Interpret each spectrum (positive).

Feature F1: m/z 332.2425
main peaks, >25%: 149.0598 [C9H9O2+] | other peaks, <25%: 85.0301; 105.0336 [C7H5O+]; 106.0382; 144.1014; 145.0487; 150.0643; 332.2450 [precursor]
Identity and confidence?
The ion is C17H34NO5+. A better scan would help confirm this. Observed at 4.2 min.

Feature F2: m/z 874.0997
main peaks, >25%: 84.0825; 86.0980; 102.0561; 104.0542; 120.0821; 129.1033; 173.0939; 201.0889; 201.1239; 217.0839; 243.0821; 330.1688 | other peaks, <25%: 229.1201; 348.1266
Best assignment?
No confident formula. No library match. Observed at 4.4 min.

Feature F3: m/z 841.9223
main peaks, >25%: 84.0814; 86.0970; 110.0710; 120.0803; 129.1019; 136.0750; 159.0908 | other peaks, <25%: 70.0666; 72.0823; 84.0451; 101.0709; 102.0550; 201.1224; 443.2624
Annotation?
Low-mass fragments fit 159.0908 C10H11N2+, 129.1019 C6H13N2O+, 120.0803 C8H10N+, 110.0710 C5H8N3+, 102.0550 C4H8NO2+, 101.0709 C4H9N2O+. Possible markers: 159.0908 (tryptophan immonium), 120.0803 (phenylalanine immonium), 110.0710 (histidine immonium). No confident formula. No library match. Observed at 4.7 min.

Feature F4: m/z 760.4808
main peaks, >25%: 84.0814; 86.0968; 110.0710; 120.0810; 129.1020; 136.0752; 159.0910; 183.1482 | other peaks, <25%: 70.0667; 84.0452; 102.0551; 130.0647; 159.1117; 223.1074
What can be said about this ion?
Low-mass fragments fit 159.0910 C10H11N2+, 136.0752 C8H10NO+, 130.0647 C9H8N+, 129.1020 C6H13N2O+, 120.0810 C8H10N+, 110.0710 C5H8N3+, 102.0551 C4H8NO2+, 86.0968 C5H12N+. Possible markers: 159.0910 (tryptophan immonium), 136.0752 (tyrosine immonium), 130.0647 (indole methylene). No confident formula. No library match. Observed at 4.7 min.

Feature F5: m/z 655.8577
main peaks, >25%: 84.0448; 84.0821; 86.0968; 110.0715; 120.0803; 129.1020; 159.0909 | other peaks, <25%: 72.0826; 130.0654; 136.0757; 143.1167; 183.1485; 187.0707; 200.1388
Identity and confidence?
Low-mass fragments fit 159.0909 C10H11N2+, 136.0757 C8H10NO+, 130.0654 C9H8N+, 129.1020 C6H13N2O+, 120.0803 C8H10N+, 86.0968 C5H12N+, 84.0448 C4H6NO+. Possible markers: 159.0909 (tryptophan immonium), 136.0757 (tyrosine immonium), 130.0654 (indole methylene). No confident formula. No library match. Observed at 4.8 min.

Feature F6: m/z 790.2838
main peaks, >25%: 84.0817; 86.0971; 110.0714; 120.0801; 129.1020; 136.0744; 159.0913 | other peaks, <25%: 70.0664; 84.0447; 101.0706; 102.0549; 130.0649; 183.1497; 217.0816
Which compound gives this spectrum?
Low-mass fragments fit 159.0913 C10H11N2+, 130.0649 C9H8N+, 129.1020 C6H13N2O+, 120.0801 C8H10N+, 102.0549 C4H8NO2+, 101.0706 C4H9N2O+, 84.0447 C4H6NO+. Possible markers: 159.0913 (tryptophan immonium), 130.0649 (indole methylene), 120.0801 (phenylalanine immonium). No confident formula. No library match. Observed at 4.8 min.

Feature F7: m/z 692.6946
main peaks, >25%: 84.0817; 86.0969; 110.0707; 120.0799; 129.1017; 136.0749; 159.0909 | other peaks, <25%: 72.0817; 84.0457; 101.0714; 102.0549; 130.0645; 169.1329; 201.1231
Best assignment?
Low-mass fragments fit 159.0909 C10H11N2+, 130.0645 C9H8N+, 129.1017 C6H13N2O+, 120.0799 C8H10N+, 110.0707 C5H8N3+, 102.0549 C4H8NO2+, 101.0714 C4H9N2O+, 86.0969 C5H12N+. Possible markers: 159.0909 (tryptophan immonium), 120.0799 (phenylalanine immonium), 110.0707 (histidine immonium). No confident formula. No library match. Observed at 4.8 min.

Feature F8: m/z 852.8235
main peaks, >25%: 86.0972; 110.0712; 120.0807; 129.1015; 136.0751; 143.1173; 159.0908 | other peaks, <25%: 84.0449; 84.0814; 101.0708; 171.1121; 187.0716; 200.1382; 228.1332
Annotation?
Low-mass fragments fit 159.0908 C10H11N2+, 120.0807 C8H10N+, 101.0708 C4H9N2O+, 84.0449 C4H6NO+. Possible markers: 159.0908 (tryptophan immonium), 120.0807 (phenylalanine immonium), 84.0449 (glutamate or glutamine fragment). No confident formula. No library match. Observed at 4.8 min.

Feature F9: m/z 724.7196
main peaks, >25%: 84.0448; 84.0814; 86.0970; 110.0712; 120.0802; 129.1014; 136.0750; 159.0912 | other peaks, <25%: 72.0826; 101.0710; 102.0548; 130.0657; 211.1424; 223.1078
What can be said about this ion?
Low-mass fragments fit 159.0912 C10H11N2+, 120.0802 C8H10N+, 102.0548 C4H8NO2+, 101.0710 C4H9N2O+, 86.0970 C5H12N+, 84.0448 C4H6NO+. Possible markers: 159.0912 (tryptophan immonium), 120.0802 (phenylalanine immonium), 86.0970 (leucine or isoleucine immonium). No confident formula. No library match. Observed at 4.8 min.

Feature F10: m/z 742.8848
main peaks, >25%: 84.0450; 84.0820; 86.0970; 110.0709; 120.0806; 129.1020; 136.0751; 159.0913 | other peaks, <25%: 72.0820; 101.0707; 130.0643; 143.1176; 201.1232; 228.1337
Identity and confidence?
Low-mass fragments fit 159.0913 C10H11N2+, 143.1176 C7H15N2O+, 130.0643 C9H8N+, 129.1020 C6H13N2O+, 120.0806 C8H10N+, 110.0709 C5H8N3+, 101.0707 C4H9N2O+. Possible markers: 159.0913 (tryptophan immonium), 120.0806 (phenylalanine immonium), 110.0709 (histidine immonium). No confident formula. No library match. Observed at 4.9 min.

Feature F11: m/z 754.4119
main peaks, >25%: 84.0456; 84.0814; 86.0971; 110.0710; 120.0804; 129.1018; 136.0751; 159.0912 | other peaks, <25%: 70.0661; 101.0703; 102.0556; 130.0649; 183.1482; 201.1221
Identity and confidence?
Low-mass fragments fit 159.0912 C10H11N2+, 130.0649 C9H8N+, 129.1018 C6H13N2O+, 120.0804 C8H10N+, 110.0710 C5H8N3+, 101.0703 C4H9N2O+. Possible markers: 159.0912 (tryptophan immonium), 130.0649 (indole methylene), 120.0804 (phenylalanine immonium). No confident formula. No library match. Observed at 4.9 min.

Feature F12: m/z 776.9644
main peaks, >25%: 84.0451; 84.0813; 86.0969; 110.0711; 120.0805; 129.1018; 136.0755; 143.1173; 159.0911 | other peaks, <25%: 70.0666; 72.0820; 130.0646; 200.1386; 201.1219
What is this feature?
Low-mass fragments fit 159.0911 C10H11N2+, 143.1173 C7H15N2O+, 136.0755 C8H10NO+, 130.0646 C9H8N+, 129.1018 C6H13N2O+, 120.0805 C8H10N+, 86.0969 C5H12N+, 84.0813 C5H10N+. Possible markers: 159.0911 (tryptophan immonium), 136.0755 (tyrosine immonium), 130.0646 (indole methylene). No confident formula. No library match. Observed at 4.9 min.

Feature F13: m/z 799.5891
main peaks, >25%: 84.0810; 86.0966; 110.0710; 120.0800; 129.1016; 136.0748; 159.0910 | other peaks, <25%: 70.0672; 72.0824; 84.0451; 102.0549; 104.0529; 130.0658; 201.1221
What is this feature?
Low-mass fragments fit 159.0910 C10H11N2+, 120.0800 C8H10N+, 102.0549 C4H8NO2+, 86.0966 C5H12N+, 84.0810 C5H10N+. Possible markers: 159.0910 (tryptophan immonium), 120.0800 (phenylalanine immonium), 86.0966 (leucine or isoleucine immonium). No confident formula. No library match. Observed at 4.9 min.

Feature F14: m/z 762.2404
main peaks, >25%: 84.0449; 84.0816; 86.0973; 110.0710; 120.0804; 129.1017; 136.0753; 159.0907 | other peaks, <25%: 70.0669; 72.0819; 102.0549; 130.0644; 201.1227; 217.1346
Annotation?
Low-mass fragments fit 159.0907 C10H11N2+, 136.0753 C8H10NO+, 130.0644 C9H8N+, 120.0804 C8H10N+, 110.0710 C5H8N3+, 102.0549 C4H8NO2+, 84.0449 C4H6NO+. Possible markers: 159.0907 (tryptophan immonium), 136.0753 (tyrosine immonium), 130.0644 (indole methylene). No confident formula. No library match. Observed at 4.9 min.

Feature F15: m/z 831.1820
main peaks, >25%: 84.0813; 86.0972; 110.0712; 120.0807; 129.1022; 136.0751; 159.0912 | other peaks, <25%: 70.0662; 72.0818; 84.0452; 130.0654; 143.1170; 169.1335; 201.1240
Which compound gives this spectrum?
Low-mass fragments fit 169.1335 C9H17N2O+, 159.0912 C10H11N2+, 130.0654 C9H8N+, 129.1022 C6H13N2O+, 120.0807 C8H10N+. Possible markers: 159.0912 (tryptophan immonium), 130.0654 (indole methylene), 120.0807 (phenylalanine immonium). No confident formula. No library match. Observed at 4.9 min.

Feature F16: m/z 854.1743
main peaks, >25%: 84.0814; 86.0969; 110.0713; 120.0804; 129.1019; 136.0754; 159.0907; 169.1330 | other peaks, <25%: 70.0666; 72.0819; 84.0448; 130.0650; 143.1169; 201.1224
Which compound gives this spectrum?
Low-mass fragments fit 169.1330 C9H17N2O+, 159.0907 C10H11N2+, 136.0754 C8H10NO+, 130.0650 C9H8N+, 129.1019 C6H13N2O+, 120.0804 C8H10N+, 86.0969 C5H12N+, 84.0448 C4H6NO+. Possible markers: 159.0907 (tryptophan immonium), 136.0754 (tyrosine immonium), 130.0650 (indole methylene). No confident formula. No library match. Observed at 4.9 min.

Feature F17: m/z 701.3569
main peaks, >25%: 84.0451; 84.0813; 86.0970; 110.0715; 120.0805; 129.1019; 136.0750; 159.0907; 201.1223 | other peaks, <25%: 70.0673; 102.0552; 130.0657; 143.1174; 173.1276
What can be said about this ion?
Low-mass fragments fit 159.0907 C10H11N2+, 143.1174 C7H15N2O+, 129.1019 C6H13N2O+, 120.0805 C8H10N+, 102.0552 C4H8NO2+. Possible markers: 159.0907 (tryptophan immonium), 120.0805 (phenylalanine immonium). No confident formula. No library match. Observed at 5.0 min.

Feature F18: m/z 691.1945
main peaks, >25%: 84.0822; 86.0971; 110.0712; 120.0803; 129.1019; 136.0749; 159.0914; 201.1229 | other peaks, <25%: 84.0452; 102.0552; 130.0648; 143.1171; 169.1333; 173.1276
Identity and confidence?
Low-mass fragments fit 169.1333 C9H17N2O+, 159.0914 C10H11N2+, 130.0648 C9H8N+, 129.1019 C6H13N2O+, 120.0803 C8H10N+, 102.0552 C4H8NO2+. Possible markers: 159.0914 (tryptophan immonium), 130.0648 (indole methylene), 120.0803 (phenylalanine immonium). No confident formula. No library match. Observed at 5.0 min.

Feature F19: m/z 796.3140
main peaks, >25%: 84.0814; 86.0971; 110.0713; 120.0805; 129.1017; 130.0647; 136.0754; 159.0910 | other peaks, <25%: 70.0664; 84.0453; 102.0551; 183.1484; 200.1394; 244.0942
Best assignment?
Low-mass fragments fit 159.0910 C10H11N2+, 136.0754 C8H10NO+, 130.0647 C9H8N+, 120.0805 C8H10N+, 102.0551 C4H8NO2+. Possible markers: 159.0910 (tryptophan immonium), 136.0754 (tyrosine immonium), 130.0647 (indole methylene). No confident formula. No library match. Observed at 5.0 min.

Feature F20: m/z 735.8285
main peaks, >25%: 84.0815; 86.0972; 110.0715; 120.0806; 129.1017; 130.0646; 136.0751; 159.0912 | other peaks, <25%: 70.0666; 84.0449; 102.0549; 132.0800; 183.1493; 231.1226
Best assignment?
Low-mass fragments fit 159.0912 C10H11N2+, 132.0800 C9H10N+, 130.0646 C9H8N+, 120.0806 C8H10N+, 102.0549 C4H8NO2+, 84.0449 C4H6NO+. Possible markers: 159.0912 (tryptophan immonium), 130.0646 (indole methylene), 120.0806 (phenylalanine immonium). No confident formula. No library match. Observed at 5.0 min.

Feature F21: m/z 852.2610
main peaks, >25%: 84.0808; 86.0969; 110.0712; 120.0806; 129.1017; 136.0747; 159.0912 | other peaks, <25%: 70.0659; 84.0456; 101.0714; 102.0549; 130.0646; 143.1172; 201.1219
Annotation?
Low-mass fragments fit 159.0912 C10H11N2+, 130.0646 C9H8N+, 120.0806 C8H10N+, 102.0549 C4H8NO2+, 101.0714 C4H9N2O+, 86.0969 C5H12N+, 84.0808 C5H10N+. Possible markers: 159.0912 (tryptophan immonium), 130.0646 (indole methylene), 120.0806 (phenylalanine immonium). No confident formula. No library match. Observed at 5.0 min.

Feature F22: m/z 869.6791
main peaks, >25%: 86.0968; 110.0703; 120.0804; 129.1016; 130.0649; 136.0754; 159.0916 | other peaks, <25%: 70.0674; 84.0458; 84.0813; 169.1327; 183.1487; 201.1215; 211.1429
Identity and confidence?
Low-mass fragments fit 159.0916 C10H11N2+, 136.0754 C8H10NO+, 130.0649 C9H8N+, 120.0804 C8H10N+, 110.0703 C5H8N3+, 86.0968 C5H12N+, 84.0813 C5H10N+. Possible markers: 159.0916 (tryptophan immonium), 136.0754 (tyrosine immonium), 130.0649 (indole methylene). No confident formula. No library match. Observed at 5.1 min.

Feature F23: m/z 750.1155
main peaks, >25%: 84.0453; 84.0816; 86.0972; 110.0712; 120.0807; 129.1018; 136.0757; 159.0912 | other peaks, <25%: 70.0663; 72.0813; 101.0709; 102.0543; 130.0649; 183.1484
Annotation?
Low-mass fragments fit 159.0912 C10H11N2+, 136.0757 C8H10NO+, 130.0649 C9H8N+, 129.1018 C6H13N2O+, 120.0807 C8H10N+, 102.0543 C4H8NO2+, 101.0709 C4H9N2O+, 72.0813 C4H10N+. Possible markers: 159.0912 (tryptophan immonium), 136.0757 (tyrosine immonium), 130.0649 (indole methylene). No confident formula. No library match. Observed at 5.1 min.

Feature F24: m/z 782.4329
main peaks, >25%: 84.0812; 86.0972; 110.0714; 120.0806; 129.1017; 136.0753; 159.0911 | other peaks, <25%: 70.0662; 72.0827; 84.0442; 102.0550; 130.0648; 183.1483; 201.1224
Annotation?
Low-mass fragments fit 159.0911 C10H11N2+, 136.0753 C8H10NO+, 130.0648 C9H8N+, 129.1017 C6H13N2O+, 120.0806 C8H10N+, 102.0550 C4H8NO2+, 84.0812 C5H10N+, 84.0442 C4H6NO+. Possible markers: 159.0911 (tryptophan immonium), 136.0753 (tyrosine immonium), 130.0648 (indole methylene). No confident formula. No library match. Observed at 5.1 min.

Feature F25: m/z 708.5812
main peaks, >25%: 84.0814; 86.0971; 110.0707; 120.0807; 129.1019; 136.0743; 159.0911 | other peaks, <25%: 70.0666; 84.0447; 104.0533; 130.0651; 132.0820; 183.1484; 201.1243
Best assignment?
Low-mass fragments fit 159.0911 C10H11N2+, 130.0651 C9H8N+, 129.1019 C6H13N2O+, 120.0807 C8H10N+, 110.0707 C5H8N3+, 84.0447 C4H6NO+. Possible markers: 159.0911 (tryptophan immonium), 130.0651 (indole methylene), 120.0807 (phenylalanine immonium). No confident formula. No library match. Observed at 5.1 min.

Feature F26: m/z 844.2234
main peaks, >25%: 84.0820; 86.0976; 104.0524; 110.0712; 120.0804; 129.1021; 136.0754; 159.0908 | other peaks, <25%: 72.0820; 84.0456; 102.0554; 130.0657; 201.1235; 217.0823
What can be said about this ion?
Low-mass fragments fit 159.0908 C10H11N2+, 136.0754 C8H10NO+, 129.1021 C6H13N2O+, 120.0804 C8H10N+, 102.0554 C4H8NO2+. Possible markers: 159.0908 (tryptophan immonium), 136.0754 (tyrosine immonium), 120.0804 (phenylalanine immonium). No confident formula. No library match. Observed at 5.1 min.

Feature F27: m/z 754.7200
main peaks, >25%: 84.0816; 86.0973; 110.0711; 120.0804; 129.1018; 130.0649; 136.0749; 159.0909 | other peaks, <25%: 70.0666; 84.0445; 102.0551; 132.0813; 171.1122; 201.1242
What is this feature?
Low-mass fragments fit 159.0909 C10H11N2+, 130.0649 C9H8N+, 129.1018 C6H13N2O+, 120.0804 C8H10N+, 102.0551 C4H8NO2+, 84.0445 C4H6NO+. Possible markers: 159.0909 (tryptophan immonium), 130.0649 (indole methylene), 120.0804 (phenylalanine immonium). No confident formula. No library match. Observed at 5.1 min.

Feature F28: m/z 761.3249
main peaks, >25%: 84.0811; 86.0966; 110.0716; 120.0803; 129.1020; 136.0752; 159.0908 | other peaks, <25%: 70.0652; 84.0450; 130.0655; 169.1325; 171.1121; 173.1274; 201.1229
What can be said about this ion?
Low-mass fragments fit 159.0908 C10H11N2+, 136.0752 C8H10NO+, 130.0655 C9H8N+, 129.1020 C6H13N2O+, 120.0803 C8H10N+, 86.0966 C5H12N+, 84.0811 C5H10N+, 70.0652 C4H8N+. Possible markers: 159.0908 (tryptophan immonium), 136.0752 (tyrosine immonium), 130.0655 (indole methylene). No confident formula. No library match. Observed at 5.1 min.

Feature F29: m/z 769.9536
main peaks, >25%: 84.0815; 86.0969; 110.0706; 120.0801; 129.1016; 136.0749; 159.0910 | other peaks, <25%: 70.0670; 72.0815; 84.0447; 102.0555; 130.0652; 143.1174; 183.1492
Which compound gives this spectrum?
Low-mass fragments fit 159.0910 C10H11N2+, 143.1174 C7H15N2O+, 130.0652 C9H8N+, 120.0801 C8H10N+, 110.0706 C5H8N3+, 86.0969 C5H12N+, 84.0447 C4H6NO+. Possible markers: 159.0910 (tryptophan immonium), 130.0652 (indole methylene), 120.0801 (phenylalanine immonium). No confident formula. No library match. Observed at 5.1 min.

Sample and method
Organism: Rattus sp.
Instrument: maXis
Preparation in this study: C18 reversed-phase UHPLC with Bruker maXis Impact, positive polarity LC-MS/MS.
Material: pelvic floor muscle
Extract: dilution 1X
Dataset: Rat Pelvic Floor Muscles Test Dataset Upload 2
Repository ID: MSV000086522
